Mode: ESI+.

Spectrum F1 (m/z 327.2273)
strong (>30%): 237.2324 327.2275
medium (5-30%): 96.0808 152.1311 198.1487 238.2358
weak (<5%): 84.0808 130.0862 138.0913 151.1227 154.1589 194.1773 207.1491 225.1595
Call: Ranked ion formulas (unconfirmed): C17H31N2O4+ (91% of fragment height). Under C17H31N2O4+: fragments: 237.2324 C15H29N2+, 207.1491 C12H19N2O+, 198.1487 C11H20NO2+, 96.0808 C6H10N+. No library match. Elutes at 7.8 min.

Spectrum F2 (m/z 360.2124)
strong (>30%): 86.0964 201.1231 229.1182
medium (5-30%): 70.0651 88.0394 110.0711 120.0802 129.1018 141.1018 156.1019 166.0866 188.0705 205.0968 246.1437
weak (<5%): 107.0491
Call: [M+H]+ of C16H29N3O6; a weak lead is Asp-Leu-Ile, CCC(C)C(NC(=O)C(CC(C)C)NC(=O)C(N)CC(=O)O)C(=O)O or something close to it. Likely class: Polypeptides. Elutes at 5.2 min.
Peak formulas, by exact mass: 70.0651 = C4H8N+ | 86.0964 = C5H12N+ | 88.0394 = C3H6NO2+ | 110.0711 = C5H8N3+ | 120.0802 = C8H10N+ | 129.1018 = C6H13N2O+ | 141.1018 = C7H13N2O+ | 156.1019 = C8H14NO2+ | 166.0866 = C9H12NO2+ | 188.0705 = C11H10NO2+ | 201.1231 = C9H17N2O3+ | 229.1182 = C10H17N2O4+ | 246.1437 = C10H20N3O4+
Structure candidates for C16H29N3O6 [M+H]+, most likely first: Asp-Ile-Ile, CCC(C)C(NC(=O)C(NC(=O)C(N)CC(=O)O)C(C)CC)C(=O)O (11%) | Asp-Leu-Ile, CCC(C)C(NC(=O)C(CC(C)C)NC(=O)C(N)CC(=O)O)C(=O)O (8%) | Asp-Leu-Leu, CC(C)CC(NC(=O)C(CC(C)C)NC(=O)C(N)CC(=O)O)C(=O)O (7%) | Asp-Ile-Leu, CCC(C)C(NC(=O)C(N)CC(=O)O)C(=O)NC(CC(C)C)C(=O)O (7%) | other (67%)

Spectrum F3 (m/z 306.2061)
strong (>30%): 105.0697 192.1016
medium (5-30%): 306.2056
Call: Likely formula C18H27NO3 ([M+H]+, ion C18H28NO3+). Likely class: Carboxylic acids and derivatives. Elutes at 8.1 min.
Peak formulas, by exact mass: 105.0697 = C8H9+ | 192.1016 = C11H14NO2+ | 306.2056 = precursor

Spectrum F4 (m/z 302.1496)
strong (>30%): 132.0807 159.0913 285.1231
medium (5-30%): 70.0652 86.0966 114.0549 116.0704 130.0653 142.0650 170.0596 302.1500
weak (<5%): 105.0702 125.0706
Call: [M+H]+ of C16H19N3O3; probably trp-pro, NC(Cc1c[nH]c2ccccc12)C(=O)N1CCCC1C(=O)O or a near isomer. Likely class: Carboxylic acids and derivatives. Elutes at 4.9 min.
Peak formulas, by exact mass: 70.0652 = C4H8N+ | 86.0966 = C5H12N+ | 114.0549 = C5H8NO2+ | 116.0704 = C5H10NO2+ | 125.0706 = C6H9N2O+ | 130.0653 = C9H8N+ | 132.0807 = C9H10N+ | 142.0650 = C10H8N+ | 159.0913 = C10H11N2+ | 170.0596 = C11H8NO+ | 285.1231 = C16H17N2O3+ (loss of NH3) | 302.1500 = precursor
Structure candidates for C16H19N3O3 [M+H]+, most likely first: trp-pro, NC(Cc1c[nH]c2ccccc12)C(=O)N1CCCC1C(=O)O (83%) | other (17%)

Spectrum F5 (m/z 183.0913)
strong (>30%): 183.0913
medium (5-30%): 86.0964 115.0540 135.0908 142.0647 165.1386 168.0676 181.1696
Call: [M+H]+ of C12H10N2; best candidate, uncertain: Harman, Cc1nccc2c1[nH]c1ccccc12. Elutes at 5.1 min.

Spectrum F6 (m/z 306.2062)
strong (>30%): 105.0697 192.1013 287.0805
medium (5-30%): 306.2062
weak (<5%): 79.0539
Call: Likely formula C18H27NO3 ([M+H]+, ion C18H28NO3+). Likely class: Carboxylic acids and derivatives. Elutes at 7.7 min.
Peak formulas, by exact mass: 105.0697 = C8H9+ | 192.1013 = C11H14NO2+ | 306.2062 = precursor

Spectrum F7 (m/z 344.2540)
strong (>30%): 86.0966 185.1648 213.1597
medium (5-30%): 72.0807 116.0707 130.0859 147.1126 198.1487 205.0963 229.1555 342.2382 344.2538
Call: [M+H]+ of C17H33N3O4; a weak lead is Val-Leu-Ile, CCC(C)C(NC(=O)C(CC(C)C)NC(=O)C(N)C(C)C)C(=O)O or something close to it. Likely class: Polypeptides. Elutes at 5.5 min.
Peak formulas, by exact mass: 72.0807 = C4H10N+ | 86.0966 = C5H12N+ | 116.0707 = C5H10NO2+ | 130.0859 = C6H12NO2+ | 147.1126 = C6H15N2O2+ | 185.1648 = C10H21N2O+ | 198.1487 = C11H20NO2+ | 213.1597 = C11H21N2O2+ | 344.2538 = precursor
Structure candidates for C17H33N3O4 [M+H]+, most likely first: Val-Ile-Ile, CCC(C)C(NC(=O)C(NC(=O)C(N)C(C)C)C(C)CC)C(=O)O (6%) | Val-Ile-Leu, CCC(C)C(NC(=O)C(N)C(C)C)C(=O)NC(CC(C)C)C(=O)O (4%) | Val-Leu-Ile, CCC(C)C(NC(=O)C(CC(C)C)NC(=O)C(N)C(C)C)C(=O)O (3%) | other (87%)

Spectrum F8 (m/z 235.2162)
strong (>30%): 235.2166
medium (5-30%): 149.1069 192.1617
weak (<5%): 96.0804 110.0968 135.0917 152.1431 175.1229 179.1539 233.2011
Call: Likely formula C15H26N2 ([M+H]+, ion C15H27N2+). Elutes at 8.0 min.
Peak formulas, by exact mass: 96.0804 = C6H10N+ | 135.0917 = C8H11N2+ | 149.1069 = C9H13N2+ (loss of C6H14) | 152.1431 = C10H18N+ (loss of C5H9N) | 179.1539 = C11H19N2+ (loss of C4H8) | 192.1617 = C12H20N2+• | 235.2166 = precursor

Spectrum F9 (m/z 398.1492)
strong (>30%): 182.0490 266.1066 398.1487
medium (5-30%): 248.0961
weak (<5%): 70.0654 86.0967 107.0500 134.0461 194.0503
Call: [M+H]+ of C16H23N5O5S; best candidate, uncertain: 2-Methylthioribosyl-trans-zeatin, CSc1nc(NCC=C(C)CO)c2ncn(C3OC(CO)C(O)C3O)c2n1. Elutes at 6.5 min.
Peak formulas, by exact mass: 182.0490 = C6H8N5S+ | 248.0961 = C11H14N5S+ | 266.1066 = C11H16N5OS+ | 398.1487 = precursor
Structure candidates for C16H23N5O5S [M+H]+, most likely first: 2-Methylthioribosyl-trans-zeatin, CSc1nc(NCC=C(C)CO)c2ncn(C3OC(CO)C(O)C3O)c2n1 (70%) | other (30%)

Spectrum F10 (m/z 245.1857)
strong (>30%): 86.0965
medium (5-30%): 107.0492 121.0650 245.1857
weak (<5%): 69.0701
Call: Likely formula C12H24N2O3 ([M+H]+, ion C12H25N2O3+). Likely class: Carboxylic acids and derivatives. Elutes at 2.6 min.
Peak formulas, by exact mass: 86.0965 = C5H12N+ | 107.0492 = C7H7O+ | 121.0650 = C8H9O+ | 245.1857 = precursor
Structure candidates for C12H24N2O3 [M+H]+, most likely first: 2-(2-aminohexanoylamino)-4-methylpentanoic acid, CCCCC(N)C(=O)NC(CC(C)C)C(=O)O (24%) | H-Leu-Ile-OH, CCC(C)C(NC(=O)C(N)CC(C)C)C(=O)O (8%) | Leucylleucine, CC(C)CC(N)C(=O)NC(CC(C)C)C(=O)O (6%) | H-Ile-Leu-OH, CCC(C)C(N)C(=O)NC(CC(C)C)C(=O)O (5%) | other (57%)

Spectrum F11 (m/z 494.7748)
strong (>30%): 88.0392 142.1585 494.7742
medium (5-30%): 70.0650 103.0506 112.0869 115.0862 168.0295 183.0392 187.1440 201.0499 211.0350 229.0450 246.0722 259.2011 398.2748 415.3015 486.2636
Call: By mass alone: 142.1585 C9H20N+, 115.0862 C5H11N2O+, 112.0869 C5H10N3+, 103.0506 C3H7N2O2+, 88.0392 C3H6NO2+, 70.0650 C4H8N+. Formula: undetermined. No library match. Elutes at 7.9 min.

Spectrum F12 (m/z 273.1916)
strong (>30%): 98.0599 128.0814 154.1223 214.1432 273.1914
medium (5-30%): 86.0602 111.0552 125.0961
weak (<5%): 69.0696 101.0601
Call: Likely formula C12H24N4O3 ([M+H]+, ion C12H25N4O3+). Likely class: Carboxylic acids and derivatives. Elutes at 5.0 min.
Peak formulas, by exact mass: 69.0696 = C5H9+ | 86.0602 = C4H8NO+ | 98.0599 = C5H8NO+ | 101.0601 = C5H9O2+ | 111.0552 = C5H7N2O+ | 125.0961 = C8H13O+ | 128.0814 = C5H10N3O+ | 154.1223 = C9H16NO+ | 214.1432 = C11H20NO3+ (loss of CH5N3) | 273.1914 = precursor
Structure candidates for C12H24N4O3 [M+H]+, most likely first: COC(=O)C(CC(C)C)NC(=O)CCCN=C(N)N (in silico) (15%) | other (85%)

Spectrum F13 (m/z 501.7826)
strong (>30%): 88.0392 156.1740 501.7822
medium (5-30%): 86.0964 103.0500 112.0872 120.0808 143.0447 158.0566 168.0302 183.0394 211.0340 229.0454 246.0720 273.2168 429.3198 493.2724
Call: By mass alone: 156.1740 C10H22N+, 143.0447 C5H7N2O3+, 120.0808 C8H10N+, 103.0500 C3H7N2O2+, 88.0392 C3H6NO2+, 86.0964 C5H12N+. Formula: undetermined. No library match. Elutes at 8.4 min.

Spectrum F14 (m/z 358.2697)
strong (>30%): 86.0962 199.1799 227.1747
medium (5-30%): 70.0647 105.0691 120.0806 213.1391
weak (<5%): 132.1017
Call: Likely formula C18H35N3O4 ([M+H]+, ion C18H36N3O4+). Elutes at 6.2 min.
Peak formulas, by exact mass: 70.0647 = C4H8N+ | 86.0962 = C5H12N+ | 105.0691 = C8H9+ | 120.0806 = C8H10N+ | 132.1017 = C6H14NO2+ | 199.1799 = C11H23N2O+ | 227.1747 = C12H23N2O2+
Structure candidates for C18H35N3O4 [M+H]+, most likely first: Leu-leu-leu, CC(C)CC(N)C(=O)NC(CC(C)C)C(=O)NC(CC(C)C)C(=O)O (15%) | Ile-Ile-Ile, CCC(C)C(N)C(=O)NC(C(=O)NC(C(=O)O)C(C)CC)C(C)CC (4%) | other (81%)

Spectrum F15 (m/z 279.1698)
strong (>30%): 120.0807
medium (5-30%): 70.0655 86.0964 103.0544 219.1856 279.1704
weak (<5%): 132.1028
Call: [M+H]+ of C15H22N2O3; a weak lead is H-Phe-Leu-OH, CC(C)CC(NC(=O)C(N)Cc1ccccc1)C(=O)O or something close to it. Likely class: Carboxylic acids and derivatives. Elutes at 4.4 min.
Peak formulas, by exact mass: 70.0655 = C4H8N+ | 86.0964 = C5H12N+ | 103.0544 = C8H7+ | 120.0807 = C8H10N+ | 279.1704 = precursor

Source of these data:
Sample origin: Pseudoalteromonas
Acquired on: impact II
Strain: DL2-2.2
Medium: agar
Extract: Wet
Title: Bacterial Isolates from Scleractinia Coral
